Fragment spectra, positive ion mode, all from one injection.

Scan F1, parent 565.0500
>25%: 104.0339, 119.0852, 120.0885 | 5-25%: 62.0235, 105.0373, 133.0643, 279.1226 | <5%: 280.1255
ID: By mass alone: 119.0852 C9H11+, 104.0339 C3H6NO3+. It comes off at 897 s.

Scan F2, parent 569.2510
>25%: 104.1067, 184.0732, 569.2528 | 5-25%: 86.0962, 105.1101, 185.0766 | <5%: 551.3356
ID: By mass alone: 104.1067 C5H14NO+, 86.0962 C5H12N+. Often a marker: 104.1067 (choline); isomers are possible. It comes off at 895 s.

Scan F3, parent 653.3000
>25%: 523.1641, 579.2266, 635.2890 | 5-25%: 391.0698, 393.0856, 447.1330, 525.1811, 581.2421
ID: Formula candidates: C34H45N4O7S+, score 0.19. Mass differences fit H2O to 635.2890. It comes off at 896 s.

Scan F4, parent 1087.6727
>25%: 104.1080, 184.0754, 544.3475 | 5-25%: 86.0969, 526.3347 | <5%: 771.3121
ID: Ion formula C56H101N2O14P2+; adduct and structure open. It comes off at 901 s.

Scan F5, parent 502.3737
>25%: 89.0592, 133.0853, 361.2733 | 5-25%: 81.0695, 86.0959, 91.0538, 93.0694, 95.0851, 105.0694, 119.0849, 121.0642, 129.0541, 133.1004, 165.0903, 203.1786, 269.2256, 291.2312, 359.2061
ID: Ion formula C27H52NO7+; adduct and structure open. Confidence 0.95. It comes off at 899 s.
Assigned peaks: 359.2061 C18H31O7+ loss of C9H21N; 269.2256 C20H29+; 203.1786 C15H23+; 165.0903 C10H13O2+; 133.1004 C10H13+; 129.0541 C6H9O3+; 121.0642 C8H9O+; 119.0849 C9H11+; 105.0694 C8H9+; 95.0851 C7H11+; 93.0694 C7H9+; 91.0538 C7H7+; 81.0695 C6H9+

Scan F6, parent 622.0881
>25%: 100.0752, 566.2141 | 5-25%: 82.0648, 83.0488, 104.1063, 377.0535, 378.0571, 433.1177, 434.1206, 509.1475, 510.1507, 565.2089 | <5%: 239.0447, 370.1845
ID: By mass alone: 104.1063 C5H14NO+, 100.0752 C5H10NO+, 83.0488 C5H7O+, 82.0648 C5H8N+. It comes off at 902 s.

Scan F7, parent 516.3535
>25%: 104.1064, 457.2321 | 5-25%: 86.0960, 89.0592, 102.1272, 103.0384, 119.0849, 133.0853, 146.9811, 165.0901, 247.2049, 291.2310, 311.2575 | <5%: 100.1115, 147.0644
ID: Best ion formula, uncertain: C27H50NO8+. This spectrum alone may not be enough to confirm it. Confidence 0.80. It comes off at 902 s.
Assigned peaks: 311.2575 C19H35O3+; 291.2310 C19H31O2+; 247.2049 C17H27O+; 165.0901 C10H13O2+; 147.0644 C6H11O4+; 119.0849 C9H11+; 103.0384 C4H7O3+

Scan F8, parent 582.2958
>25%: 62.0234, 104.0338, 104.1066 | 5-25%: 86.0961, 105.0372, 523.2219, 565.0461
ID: Best ion formula, uncertain: C28H50KNO7P+. This ion alone may not settle the call. Confidence 0.62. It comes off at 901 s.
Assigned peaks: 523.2219 C25H41KO7P+ loss of C3H9N; 104.1066 C5H14NO+; 104.0338 C3H6NO3+; 86.0961 C5H12N+; 62.0234 CH4NO2+

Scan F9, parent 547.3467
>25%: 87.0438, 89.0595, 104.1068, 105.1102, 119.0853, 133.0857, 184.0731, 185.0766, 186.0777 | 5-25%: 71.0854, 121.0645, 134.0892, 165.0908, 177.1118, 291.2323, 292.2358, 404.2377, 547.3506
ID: By mass alone: 165.0908 C10H13O2+, 133.0857 C6H13O3+, 121.0645 C8H9O+, 119.0853 C9H11+, 104.1068 C5H14NO+, 89.0595 C4H9O2+, 87.0438 C4H7O2+, 71.0854 C5H11+. Often a marker: 133.0857 (polyethylene glycol unit), 104.1068 (choline), 89.0595 (polyethylene glycol unit); isomers are possible. It comes off at 900 s.

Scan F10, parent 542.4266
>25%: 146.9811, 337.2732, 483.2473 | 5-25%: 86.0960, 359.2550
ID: Best ion formula, uncertain: C27H60NO9+. This spectrum alone may not be enough to confirm it. It comes off at 897 s.

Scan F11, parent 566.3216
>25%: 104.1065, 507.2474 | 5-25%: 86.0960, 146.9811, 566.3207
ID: A weak lead: LPC 20:4, C28H50NO7P, [M+Na]+. Confidence 0.54. It comes off at 899 s.
Assigned peaks: 566.3207 C28H50NNaO7P+ (precursor); 507.2474 C25H41NaO7P+ loss of C3H9N; 146.9811 C2H5NaO4P+; 104.1065 C5H14NO+; 86.0960 C5H12N+

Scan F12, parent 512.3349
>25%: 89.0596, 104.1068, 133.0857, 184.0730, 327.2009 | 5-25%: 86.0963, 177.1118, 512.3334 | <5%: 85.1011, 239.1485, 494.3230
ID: A weak lead: LPC 16:0;O, C24H50NO8P, [M+H]+. Confidence 0.69. It comes off at 903 s.
Assigned peaks: 512.3334 C24H51NO8P+ (precursor); 494.3230 C24H49NO7P+ loss of H2O; 184.0730 C5H15NO4P+; 177.1118 C8H17O4+; 133.0857 C6H13O3+; 104.1068 C5H14NO+; 89.0596 C4H9O2+; 86.0963 C5H12N+; 85.1011 C6H13+

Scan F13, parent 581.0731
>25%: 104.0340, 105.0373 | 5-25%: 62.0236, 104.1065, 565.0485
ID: Formula candidates: C19H21N2O19+, score 0.17. By mass alone: 104.1065 C5H14NO+, 104.0340 C3H6NO3+. It comes off at 897 s.

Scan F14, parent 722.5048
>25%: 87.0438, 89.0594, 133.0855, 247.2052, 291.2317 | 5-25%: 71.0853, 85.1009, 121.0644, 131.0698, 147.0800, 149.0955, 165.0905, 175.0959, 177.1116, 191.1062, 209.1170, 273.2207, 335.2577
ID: [M+NH4]+ of C37H68O12; a weak lead is CCCCCCCCCc1ccc(OCCOCCOCCOCCOCCOCCOCCOCCOCCOCCOCCO)cc1 or something close to it. Confidence 0.52. It comes off at 899 s.
Ranked candidates for C37H68O12 [M+NH4]+: CCCCCCCCCc1ccc(OCCOCCOCCOCCOCCOCCOCCOCCOCCOCCOCCO)cc1, p=37%; CCCCCCC(C)(C)c1ccc(OCCOCCOCCOCCOCCOCCOCCOCCOCCOCCOCCO)cc1, p=11%; CCC(C)CCC(CC)c1ccc(OCCOCCOCCOCCOCCOCCOCCOCCOCCOCCOCCO)cc1, p=6%; none of these, p=46%
Assigned peaks: 335.2577 C21H35O3+; 291.2317 C19H31O2+; 273.2207 C19H29O+; 247.2052 C17H27O+; 209.1170 C12H17O3+; 191.1062 C12H15O2+; 177.1116 C8H17O4+; 175.0959 C8H15O4+; 165.0905 C10H13O2+; 149.0955 C10H13O+; 147.0800 C10H11O+; 133.0855 C6H13O3+; 131.0698 C6H11O3+; 121.0644 C8H9O+; 89.0594 C4H9O2+; 87.0438 C4H7O2+; 85.1009 C6H13+; 71.0853 C5H11+

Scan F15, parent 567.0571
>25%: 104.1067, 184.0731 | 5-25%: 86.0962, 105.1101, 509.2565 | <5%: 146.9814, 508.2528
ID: By mass alone: 104.1067 C5H14NO+, 86.0962 C5H12N+. Often a marker: 104.1067 (choline); isomers are possible. It comes off at 901 s.

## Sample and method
Species: Homo sapiens
Acquired on: Orbitrap Eclipse
Material: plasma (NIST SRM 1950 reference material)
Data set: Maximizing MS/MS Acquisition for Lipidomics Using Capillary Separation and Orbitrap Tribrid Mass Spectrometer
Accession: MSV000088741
